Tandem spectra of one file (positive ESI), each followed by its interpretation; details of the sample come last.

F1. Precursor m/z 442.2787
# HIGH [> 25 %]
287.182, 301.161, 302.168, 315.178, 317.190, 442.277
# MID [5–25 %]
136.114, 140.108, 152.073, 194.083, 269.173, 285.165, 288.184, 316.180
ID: Unassigned. Elutes at 5.3 min.

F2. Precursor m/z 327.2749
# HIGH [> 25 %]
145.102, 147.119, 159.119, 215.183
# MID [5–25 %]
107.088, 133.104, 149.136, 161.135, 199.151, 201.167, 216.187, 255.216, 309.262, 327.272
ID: Unassigned. Elutes at 5.4 min.

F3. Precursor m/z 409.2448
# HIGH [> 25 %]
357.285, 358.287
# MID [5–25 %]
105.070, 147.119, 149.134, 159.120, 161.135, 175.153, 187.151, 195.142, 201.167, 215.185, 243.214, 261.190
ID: Small ions: 105.070 C8H9+. Elutes at 5.5 min.

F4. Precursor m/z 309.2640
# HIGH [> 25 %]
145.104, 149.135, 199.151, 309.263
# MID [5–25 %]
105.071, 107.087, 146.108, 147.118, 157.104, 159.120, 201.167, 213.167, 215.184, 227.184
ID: Unknown. Elutes at 5.6 min.

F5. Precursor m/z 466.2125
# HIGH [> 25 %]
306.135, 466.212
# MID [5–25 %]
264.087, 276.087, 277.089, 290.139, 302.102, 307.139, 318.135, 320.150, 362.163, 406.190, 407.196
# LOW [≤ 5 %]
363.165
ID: Tentatively CC(C)n1c(C#N)c(-c2ccccn2)c(-c2ccc(F)cc2)c1CCC(O)CC(O)CC(=O)O or a related isomer (C26H28FN3O4, [M+H]+). Elutes at 5.6 min.
Peaks:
m/z 290.139 C16H20NO4+ loss of C10H9FN2
m/z 406.190 C24H25FN3O2+ loss of C2H4O2
m/z 407.196 C24H27N2O4+ loss of C2H2FN
m/z 466.212 precursor
Ranked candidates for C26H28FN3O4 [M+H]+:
CC(C)n1c(C#N)c(-c2ccccn2)c(-c2ccc(F)cc2)c1CCC(O)CC(O)CC(=O)O, p=40%
[C-]#[N+]c1c(-c2ccccn2)c(-c2ccc(F)cc2)c(CCC(O)CC(O)CC(=O)O)n1C(C)C, p=17%
COCC(C)(C)c1c(C2CCC(C(=O)O)OC2)c2cc3[nH]ncc3cc2n1-c1ccc(F)cc1, p=5%
none of these, p=38%

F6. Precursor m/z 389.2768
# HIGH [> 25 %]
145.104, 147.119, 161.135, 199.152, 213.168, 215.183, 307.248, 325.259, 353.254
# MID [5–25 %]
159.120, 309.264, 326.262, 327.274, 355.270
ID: Losses from the precursor: 2 H2O to 353.254, CH2O2 + H2O to 325.259. Elutes at 5.6 min.

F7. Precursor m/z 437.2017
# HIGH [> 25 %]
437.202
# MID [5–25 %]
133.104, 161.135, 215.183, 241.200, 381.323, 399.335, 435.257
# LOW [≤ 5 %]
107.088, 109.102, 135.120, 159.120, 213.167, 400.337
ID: Small ions: 109.102 C8H13+. Elutes at 5.7 min.

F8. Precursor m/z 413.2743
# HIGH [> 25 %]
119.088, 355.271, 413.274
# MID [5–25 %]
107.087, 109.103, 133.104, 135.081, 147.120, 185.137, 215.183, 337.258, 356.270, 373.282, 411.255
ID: Small ions: 135.081 C9H11O+, 107.087 C8H11+. Elutes at 5.7 min.

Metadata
Organism or sample type: Homo sapiens
Instrument: maXis
Preparation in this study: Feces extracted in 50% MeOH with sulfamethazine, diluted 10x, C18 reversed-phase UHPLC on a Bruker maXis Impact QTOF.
Method: C18 RP-UHPLC, Bruker maXis Impact
Treatment: no buffer
Extract: 50% methanol
Clinical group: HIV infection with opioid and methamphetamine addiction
Material: feces
Title: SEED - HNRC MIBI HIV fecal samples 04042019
Keywords: CMI, SEED, HIV, fecal, Human
